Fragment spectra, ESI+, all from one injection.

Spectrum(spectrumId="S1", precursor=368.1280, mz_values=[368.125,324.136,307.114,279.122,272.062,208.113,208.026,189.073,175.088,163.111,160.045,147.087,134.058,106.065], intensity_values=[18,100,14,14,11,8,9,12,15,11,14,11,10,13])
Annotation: Neutral losses: CO2 to 324.136. Ion C16H22N3O5S+, likely [M+H]+ of C16H21N3O5S; structure open. A better scan would help confirm this. Elutes at 117 s.
Candidates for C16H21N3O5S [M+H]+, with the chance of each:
  CC1(C)SC(C(NC(=O)C(N)c2ccccc2)C(=O)O)NC1C(=O)O, p=41%
  not listed, p=59%

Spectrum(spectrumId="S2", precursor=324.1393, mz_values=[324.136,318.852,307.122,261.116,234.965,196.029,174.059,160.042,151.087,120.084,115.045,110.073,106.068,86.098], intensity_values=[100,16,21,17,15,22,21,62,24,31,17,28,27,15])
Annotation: Best ion formula, uncertain: C15H22N3O3S+. A better scan would help confirm this. Elutes at 118 s.
Candidates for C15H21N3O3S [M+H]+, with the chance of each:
  CC1(C)SC(CNC(=O)C(N)c2ccccc2)NC1C(=O)O, p=24%
  CC1(C)CNC(C(NC(=O)C(N)c2ccccc2)C(=O)O)S1 (in silico), p=3%
  not listed, p=73%

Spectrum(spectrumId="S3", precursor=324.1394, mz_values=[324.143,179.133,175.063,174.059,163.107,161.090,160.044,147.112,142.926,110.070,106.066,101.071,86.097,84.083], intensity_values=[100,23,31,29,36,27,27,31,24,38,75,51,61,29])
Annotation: Small ions: 101.071 C4H9N2O+, 86.097 C5H12N+. Commonly read as 86.097 (leucine or isoleucine immonium), though other structures fit. No formula scored well. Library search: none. Elutes at 120 s.

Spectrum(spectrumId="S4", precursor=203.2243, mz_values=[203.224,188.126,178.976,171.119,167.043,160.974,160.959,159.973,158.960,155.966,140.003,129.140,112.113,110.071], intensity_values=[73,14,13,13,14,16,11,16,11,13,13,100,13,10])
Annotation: Small ions: 129.140 C7H17N2+. No formula scored well. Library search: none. Elutes at 123 s.

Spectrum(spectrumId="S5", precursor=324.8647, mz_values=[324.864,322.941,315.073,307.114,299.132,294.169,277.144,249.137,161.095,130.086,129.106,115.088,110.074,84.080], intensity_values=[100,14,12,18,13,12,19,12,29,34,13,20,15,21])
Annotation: Small ions: 115.088 C5H11N2O+, 84.080 C5H10N+. Commonly read as 84.080 (lysine or pipecolate immonium), though other structures fit. No formula scored well. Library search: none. Elutes at 135 s.

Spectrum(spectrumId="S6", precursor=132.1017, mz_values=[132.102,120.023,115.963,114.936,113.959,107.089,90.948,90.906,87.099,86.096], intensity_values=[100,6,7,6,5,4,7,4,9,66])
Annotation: Neutral losses: CH2O2 to 86.096. Ion C6H14NO2+, likely [M+H]+ of C6H13NO2; structure open. A better scan would help confirm this. Elutes at 149 s.
Candidates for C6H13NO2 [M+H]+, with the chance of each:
  Leucine, CC(C)CC(N)C(=O)O, p=47%
  Isoleucine, CCC(C)C(N)C(=O)O, p=6%
  not listed, p=47%

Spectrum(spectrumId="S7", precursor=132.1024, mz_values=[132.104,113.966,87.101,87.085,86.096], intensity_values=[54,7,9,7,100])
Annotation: Neutral losses: CH2O2 to 86.096. Small ions: 86.096 C5H12N+. Commonly read as 86.096 (leucine or isoleucine immonium), though other structures fit. Candidate ion formulas, none certain: C6H14NO2+ (score 0.22, explains 50%). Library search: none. Elutes at 152 s.

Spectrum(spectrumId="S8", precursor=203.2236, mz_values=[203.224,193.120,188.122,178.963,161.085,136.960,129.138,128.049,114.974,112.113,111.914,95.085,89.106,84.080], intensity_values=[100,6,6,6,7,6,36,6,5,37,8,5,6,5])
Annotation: Best ion formula, uncertain: C10H27N4+. Elutes at 154 s.

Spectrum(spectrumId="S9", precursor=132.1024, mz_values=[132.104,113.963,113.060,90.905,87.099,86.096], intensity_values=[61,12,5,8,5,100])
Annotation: Neutral losses: CH2O2 to 86.096. Small ions: 86.096 C5H12N+. Commonly read as 86.096 (leucine or isoleucine immonium), though other structures fit. Candidate ion formulas, none certain: C6H14NO2+ (score 0.19, explains 48%). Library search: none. Elutes at 154 s.

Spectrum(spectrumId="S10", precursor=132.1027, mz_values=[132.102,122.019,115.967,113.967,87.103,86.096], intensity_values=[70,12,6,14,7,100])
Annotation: [M+H]+ of C6H13NO2; a weak lead is Leucine, CC(C)CC(N)C(=O)O or something close to it. Elutes at 156 s.
Candidates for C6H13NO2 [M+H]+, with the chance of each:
  Leucine, CC(C)CC(N)C(=O)O, p=60%
  Isoleucine, CCC(C)C(N)C(=O)O, p=6%
  not listed, p=34%

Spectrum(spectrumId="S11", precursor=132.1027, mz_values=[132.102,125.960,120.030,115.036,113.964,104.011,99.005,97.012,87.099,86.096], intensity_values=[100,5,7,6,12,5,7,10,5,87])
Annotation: [M+H]+ of C6H13NO2; a weak lead is Leucine, CC(C)CC(N)C(=O)O or something close to it. A better scan would help confirm this. Elutes at 157 s.
Candidates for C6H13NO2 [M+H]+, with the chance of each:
  Leucine, CC(C)CC(N)C(=O)O, p=56%
  Isoleucine, CCC(C)C(N)C(=O)O, p=6%
  not listed, p=38%

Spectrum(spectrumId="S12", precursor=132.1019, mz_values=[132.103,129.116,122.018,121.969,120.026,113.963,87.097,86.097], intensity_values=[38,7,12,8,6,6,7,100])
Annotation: Neutral losses: CH2O2 to 86.097. [M+H]+ of C6H13NO2; a weak lead is Leucine, CC(C)CC(N)C(=O)O or something close to it. A better scan would help confirm this. Elutes at 158 s.
Candidates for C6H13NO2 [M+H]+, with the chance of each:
  Leucine, CC(C)CC(N)C(=O)O, p=56%
  Isoleucine, CCC(C)C(N)C(=O)O, p=6%
  not listed, p=38%

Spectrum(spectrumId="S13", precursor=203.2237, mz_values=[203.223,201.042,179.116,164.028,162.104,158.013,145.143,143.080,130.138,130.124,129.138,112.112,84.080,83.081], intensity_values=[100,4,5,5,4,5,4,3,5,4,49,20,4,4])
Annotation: Likely Spermine, NCCCNCCCCNCCCN or a close isomer (C10H26N4, [M+H]+). Elutes at 159 s.
Candidates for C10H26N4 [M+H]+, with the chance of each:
  Spermine, NCCCNCCCCNCCCN, p=43%
  not listed, p=57%

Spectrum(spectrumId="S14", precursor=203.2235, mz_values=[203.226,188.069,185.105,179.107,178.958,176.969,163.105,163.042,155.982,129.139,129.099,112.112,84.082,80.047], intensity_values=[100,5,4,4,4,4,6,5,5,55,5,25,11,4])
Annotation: Small ions: 129.139 C7H17N2+. No formula scored well. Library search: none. Elutes at 159 s.

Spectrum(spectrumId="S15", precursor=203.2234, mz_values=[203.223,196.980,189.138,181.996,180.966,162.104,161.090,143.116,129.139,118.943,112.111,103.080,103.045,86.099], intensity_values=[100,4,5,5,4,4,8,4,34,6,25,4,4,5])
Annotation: Ion C10H27N4+, likely [M+H]+ of C10H26N4; structure open. Elutes at 161 s.

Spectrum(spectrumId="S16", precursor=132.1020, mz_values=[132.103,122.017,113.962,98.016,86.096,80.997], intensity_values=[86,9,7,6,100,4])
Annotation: Neutral losses: CH2O2 to 86.096. [M+H]+ of C6H13NO2; a weak lead is Leucine, CC(C)CC(N)C(=O)O or something close to it. Class: Carboxylic acids and derivatives. Elutes at 162 s.
Candidates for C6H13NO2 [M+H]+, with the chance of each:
  Leucine, CC(C)CC(N)C(=O)O, p=60%
  Isoleucine, CCC(C)C(N)C(=O)O, p=6%
  not listed, p=34%

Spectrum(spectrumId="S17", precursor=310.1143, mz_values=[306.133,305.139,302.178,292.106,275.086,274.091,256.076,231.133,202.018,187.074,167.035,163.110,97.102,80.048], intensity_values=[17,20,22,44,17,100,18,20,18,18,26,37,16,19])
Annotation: Neutral losses: H2O to 292.106, 2 H2O to 274.091. Small ions: 97.102 C7H13+. No formula scored well. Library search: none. Elutes at 162 s.

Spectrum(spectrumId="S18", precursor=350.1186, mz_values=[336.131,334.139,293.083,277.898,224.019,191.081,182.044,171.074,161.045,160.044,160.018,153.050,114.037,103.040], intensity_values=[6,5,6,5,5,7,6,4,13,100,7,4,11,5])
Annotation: [M+H]+ of C16H19N3O4S; a weak lead is Ampicillin, CC1(C)SC2C(NC(=O)C(N)c3ccccc3)C(=O)N2C1C(=O)O or something close to it. Elutes at 173 s.
Candidates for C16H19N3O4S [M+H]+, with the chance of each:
  Ampicillin, CC1(C)SC2C(NC(=O)C(N)c3ccccc3)C(=O)N2C1C(=O)O, p=32%
  not listed, p=68%

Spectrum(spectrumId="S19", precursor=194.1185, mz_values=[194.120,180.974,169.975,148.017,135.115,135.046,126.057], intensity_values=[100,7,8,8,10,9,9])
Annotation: Neutral losses: C3H9N to 135.046, C5H8 to 126.057. Best ion formula, uncertain: C11H16NO2+. A better scan would help confirm this. Elutes at 174 s.

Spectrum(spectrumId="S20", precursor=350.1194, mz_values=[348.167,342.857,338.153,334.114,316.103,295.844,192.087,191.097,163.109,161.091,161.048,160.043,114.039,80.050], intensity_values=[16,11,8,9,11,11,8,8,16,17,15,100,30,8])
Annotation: Ion C16H20N3O4S+, likely [M+H]+ of C16H19N3O4S; structure open. A better scan would help confirm this. Elutes at 175 s.
Candidates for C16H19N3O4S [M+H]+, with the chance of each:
  Ampicillin, CC1(C)SC2C(NC(=O)C(N)c3ccccc3)C(=O)N2C1C(=O)O, p=23%
  not listed, p=77%

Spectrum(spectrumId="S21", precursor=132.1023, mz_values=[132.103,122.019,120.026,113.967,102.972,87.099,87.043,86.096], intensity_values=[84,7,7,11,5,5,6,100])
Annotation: Neutral losses: CH2O2 to 86.096. [M+H]+ of C6H13NO2; a weak lead is Leucine, CC(C)CC(N)C(=O)O or something close to it. Class: Carboxylic acids and derivatives. A better scan would help confirm this. Elutes at 179 s.
Candidates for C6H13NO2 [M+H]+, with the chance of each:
  Leucine, CC(C)CC(N)C(=O)O, p=56%
  Isoleucine, CCC(C)C(N)C(=O)O, p=6%
  not listed, p=38%

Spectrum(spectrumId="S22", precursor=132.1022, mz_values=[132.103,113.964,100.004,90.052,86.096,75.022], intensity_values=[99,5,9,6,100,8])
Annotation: Neutral losses: CH2O2 to 86.096. Ion C6H14NO2+, likely [M+H]+ of C6H13NO2; structure open. A better scan would help confirm this. Elutes at 180 s.
Candidates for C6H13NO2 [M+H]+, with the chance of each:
  2-(propylamino)propanoic acid, CCCNC(C)C(=O)O, p=9%
  Leucine, CC(C)CC(N)C(=O)O, p=8%
  not listed, p=83%

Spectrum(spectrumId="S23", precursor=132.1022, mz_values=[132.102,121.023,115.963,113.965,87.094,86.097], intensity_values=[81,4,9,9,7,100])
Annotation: Neutral losses: CH2O2 to 86.097. [M+H]+ of C6H13NO2; a weak lead is Leucine, CC(C)CC(N)C(=O)O or something close to it. Elutes at 188 s.
Candidates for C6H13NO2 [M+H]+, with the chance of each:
  Leucine, CC(C)CC(N)C(=O)O, p=64%
  Isoleucine, CCC(C)C(N)C(=O)O, p=5%
  not listed, p=31%

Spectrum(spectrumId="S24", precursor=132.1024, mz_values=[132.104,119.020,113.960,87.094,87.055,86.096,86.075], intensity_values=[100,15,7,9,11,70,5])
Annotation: Small ions: 87.055 C3H7N2O+, 86.096 C5H12N+. Commonly read as 86.096 (leucine or isoleucine immonium), though other structures fit. Candidate ion formulas, none certain: C6H14NO2+ (score 0.33, explains 36%). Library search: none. Elutes at 190 s.

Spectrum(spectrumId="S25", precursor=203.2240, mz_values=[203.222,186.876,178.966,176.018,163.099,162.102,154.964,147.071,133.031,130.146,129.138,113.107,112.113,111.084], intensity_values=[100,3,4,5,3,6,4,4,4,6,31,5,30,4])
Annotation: Composition C10H27N4+; not identified further. A better scan would help confirm this. Elutes at 190 s.

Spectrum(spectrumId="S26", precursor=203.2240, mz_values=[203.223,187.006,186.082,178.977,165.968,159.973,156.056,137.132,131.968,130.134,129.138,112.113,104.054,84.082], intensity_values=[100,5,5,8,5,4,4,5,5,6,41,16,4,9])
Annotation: Ion C10H27N4+, likely [M+H]+ of C10H26N4; structure open. Elutes at 191 s.

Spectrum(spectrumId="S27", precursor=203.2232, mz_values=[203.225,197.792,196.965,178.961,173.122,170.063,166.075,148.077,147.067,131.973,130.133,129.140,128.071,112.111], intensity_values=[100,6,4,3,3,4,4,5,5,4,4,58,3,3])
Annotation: Ion C10H27N4+, likely [M+H]+ of C10H26N4; structure open. Class: Organonitrogen compounds. Elutes at 192 s.
Candidates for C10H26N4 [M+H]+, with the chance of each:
  Spermine, NCCCNCCCCNCCCN, p=44%
  Thermospermine, NCCCCNCCCNCCCN, p=5%
  not listed, p=51%

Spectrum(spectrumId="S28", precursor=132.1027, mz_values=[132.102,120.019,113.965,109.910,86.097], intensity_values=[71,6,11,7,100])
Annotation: Neutral losses: CH2O2 to 86.097. [M+H]+ of C6H13NO2; a weak lead is Leucine, CC(C)CC(N)C(=O)O or something close to it. A better scan would help confirm this. Elutes at 193 s.
Candidates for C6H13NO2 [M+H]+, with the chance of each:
  Leucine, CC(C)CC(N)C(=O)O, p=56%
  Isoleucine, CCC(C)C(N)C(=O)O, p=8%
  not listed, p=36%

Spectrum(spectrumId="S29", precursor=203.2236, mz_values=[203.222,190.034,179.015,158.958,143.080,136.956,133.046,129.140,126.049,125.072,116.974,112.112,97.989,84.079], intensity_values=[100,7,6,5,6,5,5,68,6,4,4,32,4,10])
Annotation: Tentatively Spermine, NCCCNCCCCNCCCN (C10H26N4, [M+H]+). Elutes at 193 s.
Candidates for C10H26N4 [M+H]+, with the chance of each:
  Spermine, NCCCNCCCCNCCCN, p=58%
  not listed, p=42%

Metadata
MS platform: maXis
Run type: blank
Method: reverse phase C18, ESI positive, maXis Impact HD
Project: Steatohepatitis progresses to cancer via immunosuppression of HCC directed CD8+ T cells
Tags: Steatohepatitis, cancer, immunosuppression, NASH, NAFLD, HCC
